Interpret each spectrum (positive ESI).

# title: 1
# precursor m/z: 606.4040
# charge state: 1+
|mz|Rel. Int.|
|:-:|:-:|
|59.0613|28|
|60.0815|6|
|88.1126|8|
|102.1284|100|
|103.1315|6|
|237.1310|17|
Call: Low-mass fragments fit 102.1284 C6H16N+, 88.1126 C5H14N+, 60.0815 C3H10N+, 59.0613 C2H7N2+. Formula: undetermined. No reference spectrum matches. RT = 4.6 min

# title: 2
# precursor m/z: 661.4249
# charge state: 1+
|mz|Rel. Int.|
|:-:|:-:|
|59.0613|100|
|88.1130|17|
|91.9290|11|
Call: Low-mass fragments fit 88.1130 C5H14N+, 59.0613 C2H7N2+. Formula: undetermined. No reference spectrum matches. RT = 5.2 min

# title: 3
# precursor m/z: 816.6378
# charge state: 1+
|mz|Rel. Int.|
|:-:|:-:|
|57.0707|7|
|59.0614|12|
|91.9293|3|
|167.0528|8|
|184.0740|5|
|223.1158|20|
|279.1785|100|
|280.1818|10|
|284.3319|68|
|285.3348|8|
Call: Low-mass fragments fit 59.0614 C2H7N2+, 57.0707 C4H9+. Formula: undetermined. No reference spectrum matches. RT = 5.4 min

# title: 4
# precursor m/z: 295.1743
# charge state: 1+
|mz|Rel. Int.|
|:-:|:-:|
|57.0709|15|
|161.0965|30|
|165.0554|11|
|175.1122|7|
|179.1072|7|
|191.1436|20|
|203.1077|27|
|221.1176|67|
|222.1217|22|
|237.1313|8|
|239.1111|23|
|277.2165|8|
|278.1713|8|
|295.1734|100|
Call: Low-mass fragments fit 57.0709 C4H9+. Formula candidates: C13H27O7+ (score 0.13, explains 39%). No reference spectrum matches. RT = 2.6 min

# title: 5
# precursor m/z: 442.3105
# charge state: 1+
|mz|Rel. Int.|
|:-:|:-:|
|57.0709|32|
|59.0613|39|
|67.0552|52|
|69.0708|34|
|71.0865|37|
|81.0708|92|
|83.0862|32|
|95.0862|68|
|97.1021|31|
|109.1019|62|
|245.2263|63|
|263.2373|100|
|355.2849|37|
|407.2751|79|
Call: Mass differences fit H2O + NH3 to 407.2751. Low-mass fragments fit 109.1019 C8H13+, 97.1021 C7H13+, 95.0862 C7H11+, 83.0862 C6H11+, 81.0708 C6H9+, 71.0865 C5H11+, 69.0708 C5H9+, 67.0552 C5H7+, 59.0613 C2H7N2+, 57.0709 C4H9+. Formula: undetermined. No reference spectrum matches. RT = 4.4 min

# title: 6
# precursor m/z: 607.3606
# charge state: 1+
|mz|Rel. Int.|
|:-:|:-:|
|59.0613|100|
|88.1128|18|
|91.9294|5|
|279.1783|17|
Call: Low-mass fragments fit 88.1128 C5H14N+, 59.0613 C2H7N2+. Formula: undetermined. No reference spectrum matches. RT = 6.5 min

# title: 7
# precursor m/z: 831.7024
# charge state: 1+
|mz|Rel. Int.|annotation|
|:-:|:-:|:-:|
|59.0613|10|C2H7N2+|
|60.0453|6|C2H6NO+|
|86.0972|18|C5H12N+|
|91.0579|3||
|91.9301|6||
|125.0003|11|C2H6O4P+|
|146.9820|4||
|184.0739|100|C5H15NO4P+|
|185.0773|5||
|299.0619|3||
|355.0701|3||
|668.6573|5|C42H86NO4+|
|669.6555|4||
|831.7025|6|C47H96N2O7P+ precursor|
Call: Tentative composition C47H96N2O7P+. Another ion of the same compound would help confirm this. RT = 14.3 min

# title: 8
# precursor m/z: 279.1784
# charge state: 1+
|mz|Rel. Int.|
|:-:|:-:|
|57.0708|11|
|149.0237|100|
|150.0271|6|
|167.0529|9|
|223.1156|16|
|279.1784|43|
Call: Mass differences fit C4H8 to 223.1156. Low-mass fragments fit 57.0708 C4H9+. Formula: undetermined. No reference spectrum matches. RT = 5.3 min

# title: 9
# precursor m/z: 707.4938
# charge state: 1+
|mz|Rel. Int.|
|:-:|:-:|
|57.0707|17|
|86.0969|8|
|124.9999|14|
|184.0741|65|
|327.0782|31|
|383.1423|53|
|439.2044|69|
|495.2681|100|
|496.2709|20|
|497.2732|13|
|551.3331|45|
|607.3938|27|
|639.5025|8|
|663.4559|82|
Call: Low-mass fragments fit 86.0969 C5H12N+, 57.0707 C4H9+. Formula: undetermined. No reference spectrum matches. RT = 13.1 min

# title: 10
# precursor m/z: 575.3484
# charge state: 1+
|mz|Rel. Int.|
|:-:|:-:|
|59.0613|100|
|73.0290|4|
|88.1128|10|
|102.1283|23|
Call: Low-mass fragments fit 102.1283 C6H16N+, 88.1128 C5H14N+, 59.0613 C2H7N2+. Formula: undetermined. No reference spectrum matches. RT = 4.8 min

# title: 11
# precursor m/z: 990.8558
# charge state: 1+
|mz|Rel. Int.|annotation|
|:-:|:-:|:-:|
|69.0708|6|C5H9+|
|81.0707|13|C6H9+|
|83.0864|6|C6H11+|
|88.1129|100||
|89.1160|5||
|95.0863|14|C7H11+|
|97.1019|4|C7H13+|
|109.1018|8|C8H13+|
|619.4270|9||
|620.4283|5||
|621.4246|8||
|647.4600|4||
|717.3774|12||
|745.4057|5||
Call: Tentative composition C64H112NO6+. The call may need more than this one scan. RT = 15.7 min

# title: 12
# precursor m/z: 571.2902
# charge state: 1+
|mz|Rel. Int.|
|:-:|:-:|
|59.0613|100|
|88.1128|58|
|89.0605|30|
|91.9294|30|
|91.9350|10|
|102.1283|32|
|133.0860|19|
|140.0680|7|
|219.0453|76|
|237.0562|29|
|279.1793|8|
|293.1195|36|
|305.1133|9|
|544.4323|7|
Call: Low-mass fragments fit 102.1283 C6H16N+, 89.0605 C4H9O2+, 88.1128 C5H14N+, 59.0613 C2H7N2+. Formula: undetermined. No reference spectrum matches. RT = 6.5 min

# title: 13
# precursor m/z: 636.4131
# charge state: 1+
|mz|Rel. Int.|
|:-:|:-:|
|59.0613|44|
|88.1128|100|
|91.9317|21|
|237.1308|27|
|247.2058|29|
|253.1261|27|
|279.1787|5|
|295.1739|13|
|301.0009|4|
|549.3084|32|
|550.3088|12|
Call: Low-mass fragments fit 88.1128 C5H14N+, 59.0613 C2H7N2+. Formula: undetermined. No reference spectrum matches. RT = 3.7 min

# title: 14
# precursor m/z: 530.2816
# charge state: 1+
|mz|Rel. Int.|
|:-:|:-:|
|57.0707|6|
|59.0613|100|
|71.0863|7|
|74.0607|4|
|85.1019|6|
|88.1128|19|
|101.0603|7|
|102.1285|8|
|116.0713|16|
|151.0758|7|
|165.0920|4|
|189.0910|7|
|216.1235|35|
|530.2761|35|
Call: Low-mass fragments fit 116.0713 C5H10NO2+, 102.1285 C6H16N+, 88.1128 C5H14N+, 85.1019 C6H13+, 71.0863 C5H11+, 59.0613 C2H7N2+, 57.0707 C4H9+. Formula: undetermined. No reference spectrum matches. RT = 1.8 min

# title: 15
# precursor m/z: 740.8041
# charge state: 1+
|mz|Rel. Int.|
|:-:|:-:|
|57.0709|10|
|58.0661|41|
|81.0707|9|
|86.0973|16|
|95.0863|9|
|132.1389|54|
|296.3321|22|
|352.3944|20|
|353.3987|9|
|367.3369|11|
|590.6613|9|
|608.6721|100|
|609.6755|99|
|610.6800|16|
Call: Low-mass fragments fit 132.1389 C7H18NO+, 95.0863 C7H11+, 86.0973 C5H12N+, 81.0707 C6H9+, 58.0661 C3H8N+, 57.0709 C4H9+. Formula: undetermined. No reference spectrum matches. RT = 15.5 min

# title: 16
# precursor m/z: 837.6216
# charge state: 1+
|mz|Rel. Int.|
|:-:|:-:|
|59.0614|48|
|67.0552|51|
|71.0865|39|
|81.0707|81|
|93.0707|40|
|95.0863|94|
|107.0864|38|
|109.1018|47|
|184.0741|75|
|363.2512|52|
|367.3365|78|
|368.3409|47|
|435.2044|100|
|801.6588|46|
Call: Low-mass fragments fit 109.1018 C8H13+, 107.0864 C8H11+, 95.0863 C7H11+, 93.0707 C7H9+, 81.0707 C6H9+, 71.0865 C5H11+, 67.0552 C5H7+, 59.0614 C2H7N2+. Formula: undetermined. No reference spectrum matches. RT = 15.1 min

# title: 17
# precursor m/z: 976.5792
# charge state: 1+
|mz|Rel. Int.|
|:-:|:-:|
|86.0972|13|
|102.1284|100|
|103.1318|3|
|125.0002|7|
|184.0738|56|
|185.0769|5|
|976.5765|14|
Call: Low-mass fragments fit 102.1284 C6H16N+, 86.0972 C5H12N+. Formula: undetermined. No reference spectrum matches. RT = 7.3 min

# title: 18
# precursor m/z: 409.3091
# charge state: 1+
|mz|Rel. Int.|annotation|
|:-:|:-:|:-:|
|57.0709|52|C4H9+|
|233.1533|3|C15H21O2+|
|233.1897|4|C16H25O+|
|241.1230|9|C16H17O2+|
|247.2063|8|C17H27O+|
|281.1911|6|C20H25O+|
|296.2146|5||
|297.1863|9|C20H25O2+|
|309.2217|4|C22H29O+|
|353.2480|14|C24H33O2+|
|354.2503|3||
|368.3901|4||
|381.3182|5|C27H41O+|
|409.3112|100|C28H41O2+ precursor|
Call: Ion C28H41O2+, likely [M+H]+ of C28H40O2; structure open. RT = 12.2 min.
Possible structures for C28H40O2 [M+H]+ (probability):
  48% CC(C)(C)C1=CC(=C2C=C(C(C)(C)C)C(=O)C(C(C)(C)C)=C2)C=C(C(C)(C)C)C1=O
  8% CC(C)(C)C1=CC(=C2C=C(C(C)(C)C)C=C(C(C)(C)C)C2=O)C(=O)C(C(C)(C)C)=C1
  5% CC(C)(C)C1=CC(=O)C=C(C(C)(C)C)C1=C1C(C(C)(C)C)=CC(=O)C=C1C(C)(C)C
  5% CC(C)(C)C1=CC(=C2C=C(C(C)(C)C)C(=O)C(C(C)(C)C)=C2)C(=O)C(C(C)(C)C)=C1
  4% CC(C)CC1=CC(=C2C=C(C(C)(C)C)C(=O)C(C(C)(C)C)=C2)C=C(CC(C)C)C1=O
  30% none of these

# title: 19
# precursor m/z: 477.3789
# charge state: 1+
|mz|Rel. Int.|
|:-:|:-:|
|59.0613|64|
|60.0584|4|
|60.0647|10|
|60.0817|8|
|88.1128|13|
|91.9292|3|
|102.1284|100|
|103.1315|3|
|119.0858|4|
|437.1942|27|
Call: Tentative composition C26H53O7+. Another ion of the same compound would help confirm this. Some main peaks are unassigned, so the spectrum may be mixed. RT = 2.2 min

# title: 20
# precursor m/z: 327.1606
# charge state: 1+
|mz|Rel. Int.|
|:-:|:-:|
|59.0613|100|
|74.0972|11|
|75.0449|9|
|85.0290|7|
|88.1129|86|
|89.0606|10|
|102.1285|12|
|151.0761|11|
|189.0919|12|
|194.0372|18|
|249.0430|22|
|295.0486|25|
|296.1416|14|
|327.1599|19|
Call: Tentative composition C20H23O4+. A better scan would help confirm this. Some main peaks are unassigned, so the spectrum may be mixed. RT = 1.9 min

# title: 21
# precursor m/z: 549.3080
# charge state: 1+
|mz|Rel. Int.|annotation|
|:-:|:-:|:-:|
|59.0613|61||
|88.1128|17||
|91.9331|12||
|102.1286|40||
|104.1077|17||
|119.0859|8|C9H11+|
|184.0740|20|C9H12O4+•|
|237.1316|77|C14H21OS+|
|247.2062|100|C17H27O+|
|248.2095|8||
|253.1262|70|C14H21O2S+|
|279.1787|69|C17H27OS+|
|295.1729|42||
|549.3081|40|C31H49O4S2+ precursor|
Call: Tentative composition C31H49O4S2+. Class: Benzene and substituted derivatives. RT = 3.7 min.
Possible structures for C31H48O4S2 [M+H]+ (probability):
  17% CC(C)(C)c1cc(SC(C)(C)S(=O)(=O)c2cc(C(C)(C)C)c(O)c(C(C)(C)C)c2)cc(C(C)(C)C)c1O
  3% CC(C)(C)c1cc(SC(C)(C)S(=O)(=O)c2cc(C(C)(C)C)c(O)c(C(C)(C)C)c2)c(O)c(C(C)(C)C)c1 (in silico)
  80% none of these

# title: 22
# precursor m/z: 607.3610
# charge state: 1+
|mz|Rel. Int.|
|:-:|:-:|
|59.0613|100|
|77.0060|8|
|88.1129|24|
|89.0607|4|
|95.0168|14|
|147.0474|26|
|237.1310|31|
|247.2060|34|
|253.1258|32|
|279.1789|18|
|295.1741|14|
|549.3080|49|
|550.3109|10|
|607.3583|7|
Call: Low-mass fragments fit 88.1129 C5H14N+, 59.0613 C2H7N2+. Formula: undetermined. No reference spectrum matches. RT = 3.7 min

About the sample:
Source: Homo sapiens
Instrument: Q-Exactive
Preparation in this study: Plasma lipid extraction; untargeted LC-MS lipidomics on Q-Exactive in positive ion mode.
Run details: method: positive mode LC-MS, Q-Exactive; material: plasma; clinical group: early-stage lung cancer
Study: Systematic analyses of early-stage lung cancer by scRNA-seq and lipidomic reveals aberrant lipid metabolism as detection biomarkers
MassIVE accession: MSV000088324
